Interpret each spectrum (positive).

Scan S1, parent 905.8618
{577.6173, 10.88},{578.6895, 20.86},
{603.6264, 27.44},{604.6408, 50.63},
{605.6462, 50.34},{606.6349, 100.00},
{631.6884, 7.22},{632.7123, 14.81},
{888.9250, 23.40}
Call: Best ion formula, uncertain: C57H113N2O5+. A better scan would help confirm this. Observed at 73.0 min.

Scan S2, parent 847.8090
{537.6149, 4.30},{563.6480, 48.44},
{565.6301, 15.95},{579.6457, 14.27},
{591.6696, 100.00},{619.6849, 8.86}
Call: Best ion formula, uncertain: C55H107O5+. A better scan would help confirm this. Observed at 73.0 min.

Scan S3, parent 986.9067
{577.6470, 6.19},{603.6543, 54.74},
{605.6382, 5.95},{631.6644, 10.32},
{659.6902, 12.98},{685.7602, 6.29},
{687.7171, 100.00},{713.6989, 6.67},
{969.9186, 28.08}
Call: Ion formula C63H120NO6+; adduct and structure open. A better scan would help confirm this. Observed at 73.1 min.

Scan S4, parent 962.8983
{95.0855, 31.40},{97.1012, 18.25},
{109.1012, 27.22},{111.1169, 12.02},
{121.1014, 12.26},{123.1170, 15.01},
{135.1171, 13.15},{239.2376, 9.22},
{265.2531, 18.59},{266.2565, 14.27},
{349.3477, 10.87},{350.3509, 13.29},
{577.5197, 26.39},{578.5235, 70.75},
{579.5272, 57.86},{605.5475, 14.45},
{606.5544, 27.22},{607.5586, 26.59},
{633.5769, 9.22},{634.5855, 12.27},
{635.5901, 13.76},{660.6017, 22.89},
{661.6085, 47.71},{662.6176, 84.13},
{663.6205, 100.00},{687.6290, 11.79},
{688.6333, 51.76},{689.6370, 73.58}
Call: Best ion formula, uncertain: C61H118NO6+. The selected precursor is its M+2 isotope peak. Observed at 73.1 min.

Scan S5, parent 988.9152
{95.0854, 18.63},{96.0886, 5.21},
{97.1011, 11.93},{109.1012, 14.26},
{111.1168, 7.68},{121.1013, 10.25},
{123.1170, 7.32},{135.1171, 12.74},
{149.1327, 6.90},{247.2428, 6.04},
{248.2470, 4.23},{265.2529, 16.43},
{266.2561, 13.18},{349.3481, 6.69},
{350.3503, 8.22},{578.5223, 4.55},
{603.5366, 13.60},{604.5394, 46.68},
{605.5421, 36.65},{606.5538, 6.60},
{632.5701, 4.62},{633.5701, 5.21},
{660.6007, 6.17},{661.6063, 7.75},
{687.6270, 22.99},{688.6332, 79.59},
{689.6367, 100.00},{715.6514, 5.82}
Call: Best ion formula, uncertain: C63H120NO6+. The selected precursor is its M+2 isotope peak. Observed at 73.1 min.

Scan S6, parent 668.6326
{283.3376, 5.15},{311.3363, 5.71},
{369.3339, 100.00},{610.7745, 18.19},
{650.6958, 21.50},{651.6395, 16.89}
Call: Ion formula C45H82NO2+; adduct and structure open. A better scan would help confirm this. Much of the strong signal is not assigned to this ion. Observed at 73.2 min.

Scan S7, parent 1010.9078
{287.2282, 7.83},{313.2335, 4.13},
{625.6110, 23.90} C40H81O4+,{627.6365, 8.41},
{653.6675, 7.06},{663.7401, 24.16} C46H95O+,
{689.7396, 100.00},{709.6976, 15.52},
{711.7145, 12.07},{737.7520, 15.60} C52H97O+,
{975.9391, 4.21},{993.9449, 81.64}
Call: Best ion formula, uncertain: C65H120NO6+. Observed at 73.2 min.

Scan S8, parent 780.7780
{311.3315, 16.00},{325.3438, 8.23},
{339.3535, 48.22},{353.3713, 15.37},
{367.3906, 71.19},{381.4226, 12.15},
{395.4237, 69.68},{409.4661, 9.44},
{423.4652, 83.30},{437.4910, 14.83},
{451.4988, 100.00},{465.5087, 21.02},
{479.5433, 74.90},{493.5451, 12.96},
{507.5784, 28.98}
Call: Best ion formula, uncertain: C50H102NO4+. A better scan would help confirm this. Observed at 73.2 min.

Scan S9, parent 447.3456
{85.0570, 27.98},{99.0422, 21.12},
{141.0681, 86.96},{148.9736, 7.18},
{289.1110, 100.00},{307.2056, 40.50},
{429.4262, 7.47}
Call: Best ion formula, uncertain: C28H47O4+. A better scan would help confirm this. Much of the strong signal is not assigned to this ion. Observed at 73.2 min.

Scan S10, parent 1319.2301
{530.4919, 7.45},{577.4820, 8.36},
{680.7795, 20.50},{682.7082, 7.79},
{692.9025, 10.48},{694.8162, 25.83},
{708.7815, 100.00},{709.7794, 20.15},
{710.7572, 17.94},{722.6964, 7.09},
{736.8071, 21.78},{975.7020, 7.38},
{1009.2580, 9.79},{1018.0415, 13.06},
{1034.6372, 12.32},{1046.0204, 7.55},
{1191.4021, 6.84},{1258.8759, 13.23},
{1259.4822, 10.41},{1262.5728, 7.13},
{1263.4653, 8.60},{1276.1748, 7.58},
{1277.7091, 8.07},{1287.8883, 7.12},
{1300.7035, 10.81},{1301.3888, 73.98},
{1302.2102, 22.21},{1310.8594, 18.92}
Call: Best ion formula, uncertain: C90H160NO4+. Another ion of the same compound would help confirm this. Much of the strong signal is not assigned to this ion. Observed at 73.3 min.

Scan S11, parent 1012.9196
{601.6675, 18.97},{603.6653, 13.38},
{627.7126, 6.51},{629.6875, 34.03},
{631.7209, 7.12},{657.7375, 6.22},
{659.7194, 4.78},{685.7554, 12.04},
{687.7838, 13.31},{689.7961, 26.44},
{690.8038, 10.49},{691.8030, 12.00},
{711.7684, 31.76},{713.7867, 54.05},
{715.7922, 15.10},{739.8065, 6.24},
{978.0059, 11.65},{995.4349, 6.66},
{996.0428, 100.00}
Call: Best ion formula, uncertain: C65H122NO6+. A better scan would help confirm this. Observed at 73.3 min.

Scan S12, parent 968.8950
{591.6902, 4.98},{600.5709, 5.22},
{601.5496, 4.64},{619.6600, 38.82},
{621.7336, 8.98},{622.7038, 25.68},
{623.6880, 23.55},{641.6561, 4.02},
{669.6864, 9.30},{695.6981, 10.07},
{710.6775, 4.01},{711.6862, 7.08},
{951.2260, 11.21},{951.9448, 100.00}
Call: Best ion formula, uncertain: C63H118NO5+. A better scan would help confirm this. Observed at 73.3 min.

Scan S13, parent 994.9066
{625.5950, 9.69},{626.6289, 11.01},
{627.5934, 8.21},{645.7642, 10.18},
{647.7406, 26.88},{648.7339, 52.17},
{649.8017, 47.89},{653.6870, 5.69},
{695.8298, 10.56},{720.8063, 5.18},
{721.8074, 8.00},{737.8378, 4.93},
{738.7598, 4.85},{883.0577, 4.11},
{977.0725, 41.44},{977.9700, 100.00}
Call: Best ion formula, uncertain: C65H118NO5+. The selected precursor is its M+2 isotope peak. Observed at 73.4 min.

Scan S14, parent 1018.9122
{649.6619, 4.83},{651.6185, 21.32},
{652.6274, 4.84} C41H82NO4+,{673.7130, 100.00},
{712.7263, 4.30},{719.6871, 17.45},
{734.7322, 4.17},{736.6986, 5.08} C50H90NO2+,
{1001.1020, 10.15},{1001.9614, 42.29}
Call: Best ion formula, uncertain: C67H120NO5+. A better scan would help confirm this. Observed at 73.4 min.

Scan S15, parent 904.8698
{577.6304, 21.56} C40H81O+,{603.6639, 51.95},
{604.8558, 8.06},{605.6814, 100.00},
{631.6790, 23.44},{887.9659, 20.75}
Call: Best ion formula, uncertain: C58H114NO5+. A better scan would help confirm this. Observed at 73.4 min.

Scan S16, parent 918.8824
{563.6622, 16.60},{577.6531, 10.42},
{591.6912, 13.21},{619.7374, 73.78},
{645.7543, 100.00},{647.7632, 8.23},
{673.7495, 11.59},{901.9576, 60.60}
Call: Best ion formula, uncertain: C59H116NO5+. A better scan would help confirm this. Observed at 73.5 min.

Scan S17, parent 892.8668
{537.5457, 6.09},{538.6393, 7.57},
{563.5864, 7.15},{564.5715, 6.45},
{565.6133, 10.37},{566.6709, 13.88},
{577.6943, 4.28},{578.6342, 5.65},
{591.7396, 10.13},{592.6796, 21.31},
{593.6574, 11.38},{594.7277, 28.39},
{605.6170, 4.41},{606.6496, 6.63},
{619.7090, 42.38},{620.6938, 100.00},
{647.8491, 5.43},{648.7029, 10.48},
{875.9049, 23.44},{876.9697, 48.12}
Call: Best ion formula, uncertain: C57H114NO5+. Observed at 73.5 min.

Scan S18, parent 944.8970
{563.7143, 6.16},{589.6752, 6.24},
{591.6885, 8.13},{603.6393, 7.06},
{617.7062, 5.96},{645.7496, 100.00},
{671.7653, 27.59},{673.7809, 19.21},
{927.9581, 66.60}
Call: Best ion formula, uncertain: C61H118NO5+. A better scan would help confirm this. Observed at 73.5 min.

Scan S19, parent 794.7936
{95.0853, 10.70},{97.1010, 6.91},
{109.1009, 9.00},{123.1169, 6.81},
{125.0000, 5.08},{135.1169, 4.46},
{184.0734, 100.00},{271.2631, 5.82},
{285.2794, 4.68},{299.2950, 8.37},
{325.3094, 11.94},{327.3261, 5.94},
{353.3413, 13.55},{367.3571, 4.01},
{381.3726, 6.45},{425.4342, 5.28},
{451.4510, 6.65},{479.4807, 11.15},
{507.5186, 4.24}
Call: Low-mass fragments fit 123.1169 C9H15+, 109.1009 C8H13+, 97.1010 C7H13+, 95.0853 C7H11+. Observed at 73.5 min.

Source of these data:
Source: Homo sapiens
MS platform: LTQ Orbitrap Velos
Method: lipidomics, positive mode
Treatment: MERS-CoV delta35 mutant infection
Material: Calu-3 2B4 cells
Time: 12 hours
Title: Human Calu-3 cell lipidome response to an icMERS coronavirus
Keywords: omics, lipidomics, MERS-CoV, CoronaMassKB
